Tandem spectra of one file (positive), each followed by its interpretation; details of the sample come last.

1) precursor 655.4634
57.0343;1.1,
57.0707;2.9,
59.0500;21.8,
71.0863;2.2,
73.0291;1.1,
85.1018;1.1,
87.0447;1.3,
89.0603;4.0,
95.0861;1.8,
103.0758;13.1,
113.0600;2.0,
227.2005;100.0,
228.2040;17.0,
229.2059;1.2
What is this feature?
Fragments with one fitting formula: 103.0758 C5H11O2+, 59.0500 C3H7O+. No formula scored well. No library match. RT = 1651 s

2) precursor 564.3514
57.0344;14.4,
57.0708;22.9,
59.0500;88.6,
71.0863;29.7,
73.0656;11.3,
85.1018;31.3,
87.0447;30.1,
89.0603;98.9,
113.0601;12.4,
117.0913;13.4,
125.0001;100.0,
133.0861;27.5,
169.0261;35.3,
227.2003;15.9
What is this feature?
Fragments with one fitting formula: 117.0913 C6H13O2+, 113.0601 C6H9O2+, 89.0603 C4H9O2+, 87.0447 C4H7O2+, 85.1018 C6H13+, 73.0656 C4H9O+, 71.0863 C5H11+, 59.0500 C3H7O+, 57.0708 C4H9+, 57.0344 C3H5O+. No formula scored well. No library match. RT = 1654 s

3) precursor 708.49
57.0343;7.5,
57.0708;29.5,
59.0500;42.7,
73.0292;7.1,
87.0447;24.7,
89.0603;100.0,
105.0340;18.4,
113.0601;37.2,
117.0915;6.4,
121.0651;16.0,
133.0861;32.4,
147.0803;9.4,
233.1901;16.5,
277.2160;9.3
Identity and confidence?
Fragments with one fitting formula: 121.0651 C8H9O+, 117.0915 C6H13O2+, 113.0601 C6H9O2+, 89.0603 C4H9O2+, 87.0447 C4H7O2+, 73.0292 C3H5O2+, 59.0500 C3H7O+, 57.0708 C4H9+, 57.0343 C3H5O+. No formula scored well. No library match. RT = 1654 s

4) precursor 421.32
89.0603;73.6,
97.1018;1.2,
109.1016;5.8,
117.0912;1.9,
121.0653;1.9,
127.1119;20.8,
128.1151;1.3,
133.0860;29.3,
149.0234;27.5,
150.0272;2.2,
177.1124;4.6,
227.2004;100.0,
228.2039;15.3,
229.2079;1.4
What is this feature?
Fragments with one fitting formula: 109.1016 C8H13+, 89.0603 C4H9O2+. No formula scored well. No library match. RT = 1657 s

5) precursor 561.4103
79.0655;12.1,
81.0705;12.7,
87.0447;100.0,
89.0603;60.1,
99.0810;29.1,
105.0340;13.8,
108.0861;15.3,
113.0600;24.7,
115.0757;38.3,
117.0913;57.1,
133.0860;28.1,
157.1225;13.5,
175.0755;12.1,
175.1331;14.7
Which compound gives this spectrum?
Fragments with one fitting formula: 117.0913 C6H13O2+, 115.0757 C6H11O2+, 113.0600 C6H9O2+, 99.0810 C6H11O+, 89.0603 C4H9O2+, 87.0447 C4H7O2+, 81.0705 C6H9+. No formula scored well. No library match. RT = 1667 s

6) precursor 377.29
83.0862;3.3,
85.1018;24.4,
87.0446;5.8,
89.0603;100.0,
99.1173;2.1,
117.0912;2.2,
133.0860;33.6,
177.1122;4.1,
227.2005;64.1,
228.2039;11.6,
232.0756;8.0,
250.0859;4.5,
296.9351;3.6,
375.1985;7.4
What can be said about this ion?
Fragments with one fitting formula: 89.0603 C4H9O2+, 87.0446 C4H7O2+, 85.1018 C6H13+. No formula scored well. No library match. RT = 1659 s

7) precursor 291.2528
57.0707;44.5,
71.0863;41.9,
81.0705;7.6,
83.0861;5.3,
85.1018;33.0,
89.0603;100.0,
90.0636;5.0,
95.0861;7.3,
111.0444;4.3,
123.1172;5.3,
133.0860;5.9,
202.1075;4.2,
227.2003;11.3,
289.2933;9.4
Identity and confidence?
Fragments with one fitting formula: 89.0603 C4H9O2+, 85.1018 C6H13+, 83.0861 C6H11+, 81.0705 C6H9+, 71.0863 C5H11+, 57.0707 C4H9+. No formula scored well. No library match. RT = 1668 s

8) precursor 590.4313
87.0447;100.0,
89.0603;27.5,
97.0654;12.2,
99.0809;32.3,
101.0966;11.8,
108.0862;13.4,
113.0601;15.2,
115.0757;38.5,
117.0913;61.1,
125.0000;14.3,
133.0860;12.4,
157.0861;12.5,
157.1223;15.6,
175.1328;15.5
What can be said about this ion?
Fragments with one fitting formula: 117.0913 C6H13O2+, 115.0757 C6H11O2+, 113.0601 C6H9O2+, 101.0966 C6H13O+, 99.0809 C6H11O+, 97.0654 C6H9O+, 89.0603 C4H9O2+, 87.0447 C4H7O2+. No formula scored well. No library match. RT = 1668 s

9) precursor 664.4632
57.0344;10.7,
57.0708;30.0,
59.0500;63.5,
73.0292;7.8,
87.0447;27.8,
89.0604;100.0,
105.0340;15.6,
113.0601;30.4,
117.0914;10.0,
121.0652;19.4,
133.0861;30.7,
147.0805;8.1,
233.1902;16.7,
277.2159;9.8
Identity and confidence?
Fragments with one fitting formula: 121.0652 C8H9O+, 117.0914 C6H13O2+, 113.0601 C6H9O2+, 89.0604 C4H9O2+, 87.0447 C4H7O2+, 73.0292 C3H5O2+, 59.0500 C3H7O+, 57.0708 C4H9+. No formula scored well. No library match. RT = 1662 s

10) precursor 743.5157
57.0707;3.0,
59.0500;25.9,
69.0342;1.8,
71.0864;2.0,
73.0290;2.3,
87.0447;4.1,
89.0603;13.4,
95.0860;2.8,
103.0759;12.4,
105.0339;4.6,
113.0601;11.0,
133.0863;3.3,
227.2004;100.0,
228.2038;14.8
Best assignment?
Fragments with one fitting formula: 113.0601 C6H9O2+, 103.0759 C5H11O2+, 89.0603 C4H9O2+, 59.0500 C3H7O+. No formula scored well. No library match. RT = 1666 s

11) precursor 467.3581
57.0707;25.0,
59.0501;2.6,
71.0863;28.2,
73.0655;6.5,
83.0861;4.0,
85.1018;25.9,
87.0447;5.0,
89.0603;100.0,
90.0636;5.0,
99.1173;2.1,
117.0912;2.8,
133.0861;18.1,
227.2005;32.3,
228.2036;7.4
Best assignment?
Fragments with one fitting formula: 89.0603 C4H9O2+, 87.0447 C4H7O2+, 85.1018 C6H13+, 73.0655 C4H9O+, 71.0863 C5H11+, 57.0707 C4H9+. No formula scored well. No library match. RT = 1657 s

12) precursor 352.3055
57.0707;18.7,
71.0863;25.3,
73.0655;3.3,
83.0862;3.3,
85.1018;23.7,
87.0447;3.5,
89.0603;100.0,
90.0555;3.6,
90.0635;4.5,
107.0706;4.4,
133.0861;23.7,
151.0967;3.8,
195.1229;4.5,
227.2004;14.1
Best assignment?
Fragments with one fitting formula: 89.0603 C4H9O2+, 85.1018 C6H13+, 71.0863 C5H11+, 57.0707 C4H9+. No formula scored well. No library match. RT = 1667 s

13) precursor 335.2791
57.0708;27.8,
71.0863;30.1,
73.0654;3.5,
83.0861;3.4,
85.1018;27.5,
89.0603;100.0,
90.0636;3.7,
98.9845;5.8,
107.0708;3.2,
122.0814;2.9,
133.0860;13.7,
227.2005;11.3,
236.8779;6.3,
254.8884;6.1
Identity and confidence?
Fragments with one fitting formula: 89.0603 C4H9O2+, 85.1018 C6H13+, 71.0863 C5H11+, 57.0708 C4H9+. No formula scored well. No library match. RT = 1670 s

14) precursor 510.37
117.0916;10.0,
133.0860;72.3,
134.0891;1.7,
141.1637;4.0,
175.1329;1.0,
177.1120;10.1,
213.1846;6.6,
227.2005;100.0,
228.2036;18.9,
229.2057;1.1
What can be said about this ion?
Best ion formula, uncertain: C26H53O9+. The selected precursor is its M+1 isotope peak. RT = 1652 s

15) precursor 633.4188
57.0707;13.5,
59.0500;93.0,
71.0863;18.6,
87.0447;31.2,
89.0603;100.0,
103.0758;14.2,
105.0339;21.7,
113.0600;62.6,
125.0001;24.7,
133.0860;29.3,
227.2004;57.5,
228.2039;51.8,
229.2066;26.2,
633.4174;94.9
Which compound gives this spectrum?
Fragments with one fitting formula: 113.0600 C6H9O2+, 103.0758 C5H11O2+, 89.0603 C4H9O2+, 87.0447 C4H7O2+, 71.0863 C5H11+, 59.0500 C3H7O+, 57.0707 C4H9+. No formula scored well. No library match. RT = 1652 s

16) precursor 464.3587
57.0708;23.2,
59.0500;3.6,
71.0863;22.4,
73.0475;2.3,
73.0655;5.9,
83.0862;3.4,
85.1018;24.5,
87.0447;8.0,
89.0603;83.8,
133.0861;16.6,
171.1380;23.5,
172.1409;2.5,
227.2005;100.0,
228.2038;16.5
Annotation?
Fragments with one fitting formula: 89.0603 C4H9O2+, 87.0447 C4H7O2+, 85.1018 C6H13+, 73.0655 C4H9O+, 71.0863 C5H11+, 57.0708 C4H9+. No formula scored well. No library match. RT = 1672 s

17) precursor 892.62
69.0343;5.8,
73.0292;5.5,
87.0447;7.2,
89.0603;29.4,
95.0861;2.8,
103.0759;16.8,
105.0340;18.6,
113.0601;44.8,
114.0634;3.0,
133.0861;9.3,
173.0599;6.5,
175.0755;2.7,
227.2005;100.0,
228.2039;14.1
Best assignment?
Fragments with one fitting formula: 113.0601 C6H9O2+, 103.0759 C5H11O2+, 89.0603 C4H9O2+, 87.0447 C4H7O2+, 73.0292 C3H5O2+, 69.0343 C4H5O+. No formula scored well. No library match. RT = 1659 s

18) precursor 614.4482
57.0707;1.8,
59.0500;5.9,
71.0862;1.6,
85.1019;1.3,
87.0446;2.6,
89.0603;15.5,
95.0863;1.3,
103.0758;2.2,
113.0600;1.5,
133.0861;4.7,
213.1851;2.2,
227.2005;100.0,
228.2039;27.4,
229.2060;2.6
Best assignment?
Fragments with one fitting formula: 89.0603 C4H9O2+, 59.0500 C3H7O+. No formula scored well. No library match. RT = 1672 s

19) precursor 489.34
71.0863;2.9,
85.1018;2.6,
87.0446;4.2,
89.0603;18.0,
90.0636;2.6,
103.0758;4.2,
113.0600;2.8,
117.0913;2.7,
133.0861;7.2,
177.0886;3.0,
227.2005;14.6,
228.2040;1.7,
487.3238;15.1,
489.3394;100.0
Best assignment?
Fragments with one fitting formula: 117.0913 C6H13O2+, 113.0600 C6H9O2+, 103.0758 C5H11O2+, 89.0603 C4H9O2+, 87.0446 C4H7O2+, 85.1018 C6H13+, 71.0863 C5H11+. No formula scored well. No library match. RT = 1658 s

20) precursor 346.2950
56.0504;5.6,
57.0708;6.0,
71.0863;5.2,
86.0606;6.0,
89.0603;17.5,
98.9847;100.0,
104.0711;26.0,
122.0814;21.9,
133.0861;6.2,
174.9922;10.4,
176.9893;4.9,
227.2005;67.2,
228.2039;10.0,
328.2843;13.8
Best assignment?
Fragments with one fitting formula: 122.0814 C4H12NO3+, 104.0711 C4H10NO2+, 89.0603 C4H9O2+, 86.0606 C4H8NO+, 71.0863 C5H11+, 57.0708 C4H9+, 56.0504 C3H6N+. No formula scored well. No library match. RT = 1668 s

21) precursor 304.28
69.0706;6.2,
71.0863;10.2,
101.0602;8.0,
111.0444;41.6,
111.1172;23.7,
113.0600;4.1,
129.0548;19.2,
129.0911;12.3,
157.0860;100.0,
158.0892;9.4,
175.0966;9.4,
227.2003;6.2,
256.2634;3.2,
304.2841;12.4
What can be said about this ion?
Fragments with one fitting formula: 101.0602 C5H9O2+, 71.0863 C5H11+, 69.0706 C5H9+. No formula scored well. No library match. RT = 1670 s

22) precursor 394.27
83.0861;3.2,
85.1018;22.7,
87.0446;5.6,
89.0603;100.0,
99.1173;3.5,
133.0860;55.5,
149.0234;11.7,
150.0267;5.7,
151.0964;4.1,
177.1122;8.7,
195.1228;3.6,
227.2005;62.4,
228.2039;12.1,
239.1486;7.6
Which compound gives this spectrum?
Fragments with one fitting formula: 89.0603 C4H9O2+, 87.0446 C4H7O2+, 85.1018 C6H13+. No formula scored well. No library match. RT = 1660 s

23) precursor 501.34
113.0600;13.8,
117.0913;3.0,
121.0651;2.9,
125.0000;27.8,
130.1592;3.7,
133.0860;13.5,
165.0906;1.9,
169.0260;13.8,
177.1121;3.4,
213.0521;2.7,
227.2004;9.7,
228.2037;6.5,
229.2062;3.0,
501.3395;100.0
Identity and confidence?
Fragments with one fitting formula: 130.1592 C8H20N+, 121.0651 C8H9O+, 117.0913 C6H13O2+, 113.0600 C6H9O2+. No formula scored well. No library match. RT = 1672 s

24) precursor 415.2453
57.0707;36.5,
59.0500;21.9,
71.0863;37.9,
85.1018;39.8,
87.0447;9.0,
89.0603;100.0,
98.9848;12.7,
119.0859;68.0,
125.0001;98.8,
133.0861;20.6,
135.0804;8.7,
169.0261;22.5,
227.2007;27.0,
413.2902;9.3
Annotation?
Fragments with one fitting formula: 119.0859 C9H11+, 89.0603 C4H9O2+, 87.0447 C4H7O2+, 85.1018 C6H13+, 71.0863 C5H11+, 59.0500 C3H7O+, 57.0707 C4H9+. No formula scored well. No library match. RT = 1658 s

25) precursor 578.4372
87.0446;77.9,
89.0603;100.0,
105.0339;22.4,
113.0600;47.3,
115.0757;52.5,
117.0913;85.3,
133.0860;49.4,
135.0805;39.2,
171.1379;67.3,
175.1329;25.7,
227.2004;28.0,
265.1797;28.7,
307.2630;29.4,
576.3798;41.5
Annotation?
Fragments with one fitting formula: 117.0913 C6H13O2+, 115.0757 C6H11O2+, 113.0600 C6H9O2+, 89.0603 C4H9O2+, 87.0446 C4H7O2+. No formula scored well. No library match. RT = 1668 s

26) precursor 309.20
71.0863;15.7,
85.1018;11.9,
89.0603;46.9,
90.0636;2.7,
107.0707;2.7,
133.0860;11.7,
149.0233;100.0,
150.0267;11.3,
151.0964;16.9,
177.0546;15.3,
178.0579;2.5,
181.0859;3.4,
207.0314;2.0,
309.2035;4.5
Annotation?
Fragments with one fitting formula: 89.0603 C4H9O2+, 85.1018 C6H13+, 71.0863 C5H11+. No formula scored well. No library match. RT = 1668 s

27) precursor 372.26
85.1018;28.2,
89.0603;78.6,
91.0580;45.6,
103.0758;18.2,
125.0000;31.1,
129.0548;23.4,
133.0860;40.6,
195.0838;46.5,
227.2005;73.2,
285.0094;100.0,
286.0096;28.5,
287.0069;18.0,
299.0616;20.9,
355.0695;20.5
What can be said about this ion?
Fragments with one fitting formula: 103.0758 C5H11O2+, 89.0603 C4H9O2+, 85.1018 C6H13+. No formula scored well. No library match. RT = 1669 s

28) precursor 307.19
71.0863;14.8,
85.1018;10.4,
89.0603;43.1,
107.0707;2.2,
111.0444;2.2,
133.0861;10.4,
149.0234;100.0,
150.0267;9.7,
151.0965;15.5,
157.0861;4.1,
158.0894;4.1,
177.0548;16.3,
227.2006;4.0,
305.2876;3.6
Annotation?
Fragments with one fitting formula: 89.0603 C4H9O2+, 85.1018 C6H13+, 71.0863 C5H11+. No formula scored well. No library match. RT = 1653 s

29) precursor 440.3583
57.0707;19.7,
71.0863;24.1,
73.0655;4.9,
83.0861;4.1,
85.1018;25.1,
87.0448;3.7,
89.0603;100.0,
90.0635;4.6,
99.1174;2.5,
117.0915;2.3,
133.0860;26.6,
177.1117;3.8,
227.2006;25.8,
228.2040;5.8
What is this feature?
Fragments with one fitting formula: 89.0603 C4H9O2+, 85.1018 C6H13+, 71.0863 C5H11+, 57.0707 C4H9+. No formula scored well. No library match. RT = 1667 s

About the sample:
Sample origin: Theonella swinhoei
Instrument: Q Exactive
Preparation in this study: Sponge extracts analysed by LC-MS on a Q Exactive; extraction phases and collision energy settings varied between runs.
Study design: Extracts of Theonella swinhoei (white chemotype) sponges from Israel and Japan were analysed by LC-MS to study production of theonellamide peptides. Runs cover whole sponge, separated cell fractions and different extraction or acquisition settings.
Data set: Theonella swinhoei (white chemotype)
Repository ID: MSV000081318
